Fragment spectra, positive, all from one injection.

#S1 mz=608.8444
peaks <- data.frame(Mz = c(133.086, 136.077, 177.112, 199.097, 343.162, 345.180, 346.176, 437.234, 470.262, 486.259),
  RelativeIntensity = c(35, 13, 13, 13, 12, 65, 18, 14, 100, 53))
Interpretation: No confident match or formula. It comes off at 291 s.

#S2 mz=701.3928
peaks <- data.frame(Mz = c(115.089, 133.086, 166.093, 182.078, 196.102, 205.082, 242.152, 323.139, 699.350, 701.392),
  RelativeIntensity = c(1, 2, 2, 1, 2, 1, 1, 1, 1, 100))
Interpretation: Composition C30H62NaO16+; not identified further. This ion alone may not settle the call. It comes off at 261 s.

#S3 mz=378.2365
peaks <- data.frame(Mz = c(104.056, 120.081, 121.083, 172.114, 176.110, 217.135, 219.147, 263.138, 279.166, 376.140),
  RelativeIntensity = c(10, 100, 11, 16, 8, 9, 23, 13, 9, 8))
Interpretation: Likely formula C20H31N3O4 ([M+H]+, ion C20H32N3O4+). This scan alone may not settle the call. It comes off at 250 s.
Candidates for C20H31N3O4 [M+H]+, with the chance of each: 0.19 Phe-Val-Ile, CCC(C)C(NC(=O)C(NC(=O)C(N)Cc1ccccc1)C(C)C)C(=O)O; 0.08 Phe-Val-Leu, CC(C)CC(NC(=O)C(NC(=O)C(N)Cc1ccccc1)C(C)C)C(=O)O; 0.07 Val-Phe-Ile, CCC(C)C(NC(=O)C(Cc1ccccc1)NC(=O)C(N)C(C)C)C(=O)O; 0.06 Leu-Phe-Val, CC(C)CC(N)C(=O)NC(Cc1ccccc1)C(=O)NC(C(=O)O)C(C)C; 0.04 Val-Phe-Leu, CC(C)CC(NC(=O)C(Cc1ccccc1)NC(=O)C(N)C(C)C)C(=O)O; 0.56 none of these
Peak formulas, by exact mass: 120.081 C8H10N+; 263.138 C14H19N2O3+

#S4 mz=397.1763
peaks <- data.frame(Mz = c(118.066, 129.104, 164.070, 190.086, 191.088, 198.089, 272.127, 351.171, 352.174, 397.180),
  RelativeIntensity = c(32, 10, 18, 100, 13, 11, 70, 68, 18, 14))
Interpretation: [M+H]+ of C22H24N2O5; probably Benazeprilat, O=C(O)CN1C(=O)C(NC(CCc2ccccc2)C(=O)O)CCc2ccccc21 or a near isomer. Class: Carboxylic acids and derivatives. It comes off at 274 s.
Candidates for C22H24N2O5 [M+H]+, with the chance of each: 0.81 Benazeprilat, O=C(O)CN1C(=O)C(NC(CCc2ccccc2)C(=O)O)CCc2ccccc21; 0.06 CC1(NC(CCc2ccccc2)C(=O)O)Cc2ccccc2N(CC(=O)O)C1=O; 0.04 CC(C(=O)O)N1C(=O)C(NC(CCc2ccccc2)C(=O)O)Cc2ccccc21; 0.09 none of these
Peak formulas, by exact mass: 118.066 C8H8N+; 164.070 C9H10NO2+; 190.086 C11H12NO2+; 272.127 C16H18NO3+; 351.171 C21H23N2O3+ loss of CH2O2; 397.180 C22H25N2O5+ precursor

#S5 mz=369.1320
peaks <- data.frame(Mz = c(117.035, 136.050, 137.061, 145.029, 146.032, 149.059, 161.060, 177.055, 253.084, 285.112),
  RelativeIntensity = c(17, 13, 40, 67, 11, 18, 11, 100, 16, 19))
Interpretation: Tentatively curcumin, COc1cc(C=CC(=O)CC(=O)C=Cc2ccc(O)c(OC)c2)ccc1O or a related isomer (C21H20O6, [M+H]+). It comes off at 466 s.
Candidates for C21H20O6 [M+H]+, with the chance of each: 0.19 curcumin, COc1cc(C=CC(=O)CC(=O)C=Cc2ccc(O)c(OC)c2)ccc1O; 0.10 COc1ccc(C=CC(=O)CC(=O)C=Cc2ccc(O)c(OC)c2)cc1O; 0.08 COc1ccc(C=CC(=O)CC(=O)C=Cc2cccc(O)c2OC)cc1O; 0.06 COc1cc(C=CC(=O)CC(=O)C=Cc2cccc(O)c2OC)ccc1O; 0.05 1,7-bis(3-hydroxy-4-methoxyphenyl)hepta-1,6-diene-3,5-dione, COc1ccc(C=CC(=O)CC(=O)C=Cc2ccc(OC)c(O)c2)cc1O; 0.52 none of these
Peak formulas, by exact mass: 137.061 C8H9O2+; 145.029 C9H5O2+; 149.059 C9H9O2+; 161.060 C10H9O2+; 177.055 C10H9O3+; 253.084 C16H13O3+; 285.112 C17H17O4+ loss of C4H4O2

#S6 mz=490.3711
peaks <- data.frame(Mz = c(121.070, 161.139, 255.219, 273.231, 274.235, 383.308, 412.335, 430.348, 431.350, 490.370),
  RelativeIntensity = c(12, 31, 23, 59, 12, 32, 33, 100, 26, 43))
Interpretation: By mass alone: 161.139 C6H17N4O+. It comes off at 372 s.

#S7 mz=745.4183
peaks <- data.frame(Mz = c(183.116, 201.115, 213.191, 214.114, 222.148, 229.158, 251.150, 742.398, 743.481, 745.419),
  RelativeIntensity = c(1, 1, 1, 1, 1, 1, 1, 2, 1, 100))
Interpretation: Best ion formula, uncertain: C32H66NaO17+. This scan alone may not settle the call. It comes off at 266 s.

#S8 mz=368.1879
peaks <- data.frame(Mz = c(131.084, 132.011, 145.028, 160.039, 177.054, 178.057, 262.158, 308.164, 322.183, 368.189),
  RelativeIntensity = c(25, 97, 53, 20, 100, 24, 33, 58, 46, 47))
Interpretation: Likely formula C19H29NO4S ([M+H]+, ion C19H30NO4S+). This scan alone may not settle the call. It comes off at 403 s.
Peak formulas, by exact mass: 131.084 C10H11+; 132.011 C4H6NO2S+; 145.028 C9H5O2+; 160.039 C9H6NO2+; 177.054 C10H9O3+; 262.158 C19H20N+; 322.183 C18H28NO2S+ loss of CH2O2; 368.189 C19H30NO4S+ precursor

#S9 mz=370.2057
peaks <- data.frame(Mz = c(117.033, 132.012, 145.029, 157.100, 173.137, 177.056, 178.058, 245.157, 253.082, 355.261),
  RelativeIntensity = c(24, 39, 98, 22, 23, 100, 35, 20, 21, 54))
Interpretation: Best ion formula, uncertain: C19H32NO4S+. This scan alone may not settle the call. It comes off at 432 s.

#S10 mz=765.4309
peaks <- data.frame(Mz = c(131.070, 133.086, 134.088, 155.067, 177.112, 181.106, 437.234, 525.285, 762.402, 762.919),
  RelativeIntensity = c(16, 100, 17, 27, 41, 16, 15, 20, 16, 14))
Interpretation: Best ion formula, uncertain: C37H65O16+. This scan alone may not settle the call. It comes off at 313 s.
Candidates for C37H64O16 [M+H]+, with the chance of each: 0.10 O=C(O)CCCCC(=O)OCCOCCOCCOCCOCCOCCOCCOCCOCCOCCOCCOCCOCc1ccccc1; 0.90 none of these
Peak formulas, by exact mass: 131.070 C6H11O3+; 133.086 C6H13O3+; 177.112 C8H17O4+; 181.106 C7H17O5+; 437.234 C20H37O10+

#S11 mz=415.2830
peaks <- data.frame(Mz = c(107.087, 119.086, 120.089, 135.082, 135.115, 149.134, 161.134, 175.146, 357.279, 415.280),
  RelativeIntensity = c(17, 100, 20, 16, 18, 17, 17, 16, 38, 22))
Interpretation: Likely formula C24H40O4 ([M+Na]+, ion C24H40NaO4+). Class: Steroids and steroid derivatives. This scan alone may not settle the call. It comes off at 467 s.
Candidates for C24H40O4 [M+Na]+, with the chance of each: 0.23 Deoxycholic acid, CC(CCC(=O)O)C1CCC2C3CCC4CC(O)CCC4(C)C3CC(O)C12C; 0.09 1beta,3alpha-Dihydroxy-5beta-cholan-24-oic Acid, CC(CCC(=O)O)C1CCC2C3CCC4CC(O)CC(O)C4(C)C3CCC12C; 0.07 CC(CCC(=O)O)C1CCC2C3CCC4CC(O)CCC4(C)C3C(O)CC12C; 0.07 3beta,4beta-Dihydroxy-5beta-cholan-24-oic acid, CC(CCC(=O)O)C1CCC2C3CCC4C(O)C(O)CCC4(C)C3CCC12C; 0.06 ChenoDeoxyCholic acid, CC(CCC(=O)O)C1CCC2C3C(O)CC4CC(O)CCC4(C)C3CCC12C; 0.48 none of these
Peak formulas, by exact mass: 119.086 C9H11+; 135.082 C9H11O+; 149.134 C11H17+; 161.134 C12H17+; 415.280 C24H40NaO4+ precursor

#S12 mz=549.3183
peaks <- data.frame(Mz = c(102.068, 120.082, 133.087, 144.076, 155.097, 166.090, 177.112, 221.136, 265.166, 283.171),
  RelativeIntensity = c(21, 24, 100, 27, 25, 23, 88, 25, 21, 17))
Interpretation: By mass alone: 120.082 C8H10N+. It comes off at 303 s.

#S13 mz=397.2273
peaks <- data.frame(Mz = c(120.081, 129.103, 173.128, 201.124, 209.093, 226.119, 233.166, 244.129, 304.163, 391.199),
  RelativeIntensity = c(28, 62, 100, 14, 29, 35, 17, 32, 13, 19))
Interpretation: By mass alone: 129.103 C6H13N2O+, 120.081 C8H10N+. It comes off at 246 s.

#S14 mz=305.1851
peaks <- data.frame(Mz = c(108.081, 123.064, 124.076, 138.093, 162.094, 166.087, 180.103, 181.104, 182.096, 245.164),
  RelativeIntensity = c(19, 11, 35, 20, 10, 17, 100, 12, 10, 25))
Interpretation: Likely formula C17H24N2O3 ([M+H]+, ion C17H25N2O3+). This scan alone may not settle the call. It comes off at 278 s.
Peak formulas, by exact mass: 108.081 C7H10N+; 124.076 C7H10NO+; 166.087 C9H12NO2+; 180.103 C10H14NO2+; 245.164 C15H21N2O+ loss of C2H4O2

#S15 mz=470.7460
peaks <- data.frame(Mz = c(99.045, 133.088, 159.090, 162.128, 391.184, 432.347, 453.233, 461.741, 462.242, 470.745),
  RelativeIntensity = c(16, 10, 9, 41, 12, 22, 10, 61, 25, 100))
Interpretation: By mass alone: 162.128 C11H16N+. It comes off at 280 s.

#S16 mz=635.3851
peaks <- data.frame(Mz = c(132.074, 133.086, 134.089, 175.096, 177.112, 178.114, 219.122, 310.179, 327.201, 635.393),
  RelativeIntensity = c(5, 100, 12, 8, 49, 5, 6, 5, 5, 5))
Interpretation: Tentatively HO-PEG14-OH, OCCOCCOCCOCCOCCOCCOCCOCCOCCOCCOCCOCCOCCOCCO (C28H58O15, [M+H]+). Class: Organooxygen compounds. It comes off at 253 s.
Candidates for C28H58O15 [M+H]+, with the chance of each: 0.56 HO-PEG14-OH, OCCOCCOCCOCCOCCOCCOCCOCCOCCOCCOCCOCCOCCOCCO; 0.44 none of these
Peak formulas, by exact mass: 133.086 C6H13O3+; 175.096 C8H15O4+; 177.112 C8H17O4+; 219.122 C10H19O5+; 327.201 C14H31O8+

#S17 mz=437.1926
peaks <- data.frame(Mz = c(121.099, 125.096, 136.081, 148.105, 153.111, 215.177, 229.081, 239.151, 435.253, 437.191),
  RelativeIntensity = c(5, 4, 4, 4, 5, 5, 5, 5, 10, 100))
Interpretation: Best ion formula, uncertain: C24H30NaO6+. This scan alone may not settle the call. It comes off at 462 s.

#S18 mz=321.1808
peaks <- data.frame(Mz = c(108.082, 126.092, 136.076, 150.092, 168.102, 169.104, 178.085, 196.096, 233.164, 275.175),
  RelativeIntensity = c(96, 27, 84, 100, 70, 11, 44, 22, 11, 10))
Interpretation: Likely formula C17H24N2O4 ([M+H]+, ion C17H25N2O4+). It comes off at 306 s.
Peak formulas, by exact mass: 108.082 C7H10N+; 126.092 C7H12NO+; 136.076 C8H10NO+; 150.092 C9H12NO+; 168.102 C9H14NO2+; 178.085 C10H12NO2+; 196.096 C10H14NO3+; 233.164 C14H21N2O+ loss of C3H4O3; 275.175 C16H23N2O2+ loss of CH2O2

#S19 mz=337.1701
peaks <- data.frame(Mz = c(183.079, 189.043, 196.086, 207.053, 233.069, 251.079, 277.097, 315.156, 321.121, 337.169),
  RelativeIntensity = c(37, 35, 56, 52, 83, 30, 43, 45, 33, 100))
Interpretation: Probably not a sample metabolite as such: calcium adduct ion, CaC17H29O4+. It comes off at 254 s.

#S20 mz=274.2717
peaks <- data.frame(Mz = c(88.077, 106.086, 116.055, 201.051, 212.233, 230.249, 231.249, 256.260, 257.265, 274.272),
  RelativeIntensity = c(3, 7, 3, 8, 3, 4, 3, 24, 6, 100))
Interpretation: Composition C16H36NO2+; not identified further. This scan alone may not settle the call. It comes off at 420 s.

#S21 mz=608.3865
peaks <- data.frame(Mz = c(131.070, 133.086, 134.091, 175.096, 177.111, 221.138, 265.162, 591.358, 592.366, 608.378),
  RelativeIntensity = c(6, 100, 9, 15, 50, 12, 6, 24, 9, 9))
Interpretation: Likely HO-PEG13-OH, OCCOCCOCCOCCOCCOCCOCCOCCOCCOCCOCCOCCOCCO (C26H54O14, [M+NH4]+). Class: Organooxygen compounds. It comes off at 247 s.
Candidates for C26H54O14 [M+NH4]+, with the chance of each: 0.72 HO-PEG13-OH, OCCOCCOCCOCCOCCOCCOCCOCCOCCOCCOCCOCCOCCO; 0.28 none of these
Peak formulas, by exact mass: 131.070 C6H11O3+; 133.086 C6H13O3+; 175.096 C8H15O4+; 177.111 C8H17O4+; 221.138 C10H21O5+; 591.358 C26H55O14+ loss of NH3; 608.378 C26H58NO14+ precursor

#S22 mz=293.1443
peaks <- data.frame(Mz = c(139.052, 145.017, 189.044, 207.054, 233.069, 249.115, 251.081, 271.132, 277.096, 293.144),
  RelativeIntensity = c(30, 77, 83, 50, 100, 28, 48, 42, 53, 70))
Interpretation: Probably not a sample metabolite as such: calcium adduct ion, CaC15H25O3+. It comes off at 238 s.

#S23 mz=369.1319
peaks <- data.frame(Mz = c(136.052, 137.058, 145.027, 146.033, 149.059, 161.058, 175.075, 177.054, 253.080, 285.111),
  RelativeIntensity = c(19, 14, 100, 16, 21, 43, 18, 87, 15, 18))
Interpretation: Tentatively curcumin, COc1cc(C=CC(=O)CC(=O)C=Cc2ccc(O)c(OC)c2)ccc1O (C21H20O6, [M+H]+). It comes off at 451 s.
Candidates for C21H20O6 [M+H]+, with the chance of each: 0.69 curcumin, COc1cc(C=CC(=O)CC(=O)C=Cc2ccc(O)c(OC)c2)ccc1O; 0.18 COc1ccc(C=CC(=O)CC(=O)C=Cc2cccc(O)c2OC)cc1O; 0.05 COc1ccc(C=CC(=O)CC(=O)C=Cc2ccc(O)c(OC)c2)cc1O; 0.08 none of these
Peak formulas, by exact mass: 145.027 C9H5O2+; 149.059 C9H9O2+; 175.075 C11H11O2+; 177.054 C10H9O3+; 285.111 C17H17O4+ loss of C4H4O2

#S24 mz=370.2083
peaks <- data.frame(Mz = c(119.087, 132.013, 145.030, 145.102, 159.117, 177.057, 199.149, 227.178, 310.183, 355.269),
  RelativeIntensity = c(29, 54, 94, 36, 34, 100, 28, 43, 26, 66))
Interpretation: By mass alone: 159.117 C12H15+, 145.102 C11H13+. It comes off at 430 s.

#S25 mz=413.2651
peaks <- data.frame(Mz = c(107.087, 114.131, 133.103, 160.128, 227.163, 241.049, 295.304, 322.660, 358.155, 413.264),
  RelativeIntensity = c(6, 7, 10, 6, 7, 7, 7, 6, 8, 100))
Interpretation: Best ion formula, uncertain: C24H38NaO4+. This scan alone may not settle the call. It comes off at 445 s.

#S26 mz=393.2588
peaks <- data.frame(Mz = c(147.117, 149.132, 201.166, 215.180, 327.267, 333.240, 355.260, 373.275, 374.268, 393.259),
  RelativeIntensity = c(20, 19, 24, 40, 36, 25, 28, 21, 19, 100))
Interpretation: Precursor loses C2H4O2 to 333.240. By mass alone: 149.132 C11H17+, 147.117 C11H15+. It comes off at 443 s.

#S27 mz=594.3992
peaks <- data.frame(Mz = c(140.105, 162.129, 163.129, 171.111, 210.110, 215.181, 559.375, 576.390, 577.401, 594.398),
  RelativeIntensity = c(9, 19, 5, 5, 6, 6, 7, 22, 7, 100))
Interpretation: Best ion formula, uncertain: C33H56NO8+. This scan alone may not settle the call. It comes off at 282 s.

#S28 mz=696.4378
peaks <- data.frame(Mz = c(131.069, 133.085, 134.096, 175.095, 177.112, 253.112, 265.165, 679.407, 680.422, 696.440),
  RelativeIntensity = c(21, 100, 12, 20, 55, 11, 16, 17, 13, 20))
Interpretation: Likely HO-PEG15-OH, OCCOCCOCCOCCOCCOCCOCCOCCOCCOCCOCCOCCOCCOCCOCCO (C30H62O16, [M+NH4]+). Class: Organooxygen compounds. It comes off at 262 s.
Candidates for C30H62O16 [M+NH4]+, with the chance of each: 0.85 HO-PEG15-OH, OCCOCCOCCOCCOCCOCCOCCOCCOCCOCCOCCOCCOCCOCCOCCO; 0.15 none of these
Peak formulas, by exact mass: 133.085 C6H13O3+; 175.095 C8H15O4+; 177.112 C8H17O4+; 265.165 C12H25O6+; 679.407 C30H63O16+ loss of NH3; 696.440 C30H66NO16+ precursor

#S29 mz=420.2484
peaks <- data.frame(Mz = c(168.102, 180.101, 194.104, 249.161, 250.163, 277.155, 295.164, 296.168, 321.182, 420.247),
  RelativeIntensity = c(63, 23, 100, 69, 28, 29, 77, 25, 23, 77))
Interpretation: Best ion formula, uncertain: C22H34N3O5+. It comes off at 284 s.
Peak formulas, by exact mass: 168.102 C9H14NO2+; 180.101 C10H14NO2+; 249.161 C14H21N2O2+; 277.155 C15H21N2O3+; 295.164 C15H23N2O4+; 321.182 C17H25N2O4+ loss of C5H9NO; 420.247 C22H34N3O5+ precursor

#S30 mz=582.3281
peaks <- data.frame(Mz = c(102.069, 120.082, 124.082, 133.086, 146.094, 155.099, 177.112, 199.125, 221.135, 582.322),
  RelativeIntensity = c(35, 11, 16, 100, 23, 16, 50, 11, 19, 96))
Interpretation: By mass alone: 120.082 C8H10N+. It comes off at 310 s.

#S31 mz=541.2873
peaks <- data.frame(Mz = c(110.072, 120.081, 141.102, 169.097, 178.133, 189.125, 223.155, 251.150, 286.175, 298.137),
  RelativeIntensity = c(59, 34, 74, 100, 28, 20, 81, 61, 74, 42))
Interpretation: By mass alone: 120.081 C8H10N+. It comes off at 256 s.

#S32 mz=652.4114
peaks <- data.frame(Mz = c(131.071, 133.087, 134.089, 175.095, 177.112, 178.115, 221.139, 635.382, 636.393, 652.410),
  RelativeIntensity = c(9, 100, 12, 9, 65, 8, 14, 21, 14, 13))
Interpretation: Likely HO-PEG14-OH, OCCOCCOCCOCCOCCOCCOCCOCCOCCOCCOCCOCCOCCOCCO (C28H58O15, [M+NH4]+). Class: Organooxygen compounds. It comes off at 253 s.
Candidates for C28H58O15 [M+NH4]+, with the chance of each: 0.83 HO-PEG14-OH, OCCOCCOCCOCCOCCOCCOCCOCCOCCOCCOCCOCCOCCOCCO; 0.17 none of these
Peak formulas, by exact mass: 131.071 C6H11O3+; 133.087 C6H13O3+; 175.095 C8H15O4+; 177.112 C8H17O4+; 221.139 C10H21O5+; 635.382 C28H59O15+ loss of NH3; 652.410 C28H62NO15+ precursor

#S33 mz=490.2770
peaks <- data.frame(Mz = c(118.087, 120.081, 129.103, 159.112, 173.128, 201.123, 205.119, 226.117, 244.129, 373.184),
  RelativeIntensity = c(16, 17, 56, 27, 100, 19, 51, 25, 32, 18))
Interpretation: Best ion formula, uncertain: C22H40N3O9+. This spectrum alone may not be enough to confirm it. It comes off at 286 s.
Peak formulas, by exact mass: 118.087 C5H12NO2+; 120.081 C8H10N+; 129.103 C6H13N2O+; 159.112 C7H15N2O2+; 173.128 C8H17N2O2+; 201.123 C9H17N2O3+; 205.119 C8H17N2O4+; 226.117 C10H16N3O3+; 244.129 C10H18N3O4+; 373.184 C18H29O8+

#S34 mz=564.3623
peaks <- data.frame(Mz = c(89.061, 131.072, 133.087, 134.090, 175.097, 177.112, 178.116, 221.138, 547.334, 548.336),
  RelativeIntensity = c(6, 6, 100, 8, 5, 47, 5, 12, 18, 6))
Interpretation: Tentatively dodecaethylene glycol, OCCOCCOCCOCCOCCOCCOCCOCCOCCOCCOCCOCCO (C24H50O13, [M+NH4]+). This scan alone may not settle the call. It comes off at 237 s.
Candidates for C24H50O13 [M+NH4]+, with the chance of each: 0.66 dodecaethylene glycol, OCCOCCOCCOCCOCCOCCOCCOCCOCCOCCOCCOCCO; 0.34 none of these
Peak formulas, by exact mass: 89.061 C4H9O2+; 133.087 C6H13O3+; 175.097 C8H15O4+; 177.112 C8H17O4+; 221.138 C10H21O5+; 547.334 C24H51O13+ loss of NH3

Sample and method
Organism or sample type: Homo sapiens
Instrument: maXis
Study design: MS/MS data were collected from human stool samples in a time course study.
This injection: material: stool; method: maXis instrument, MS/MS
Title: Human Stool Study from Human Stool
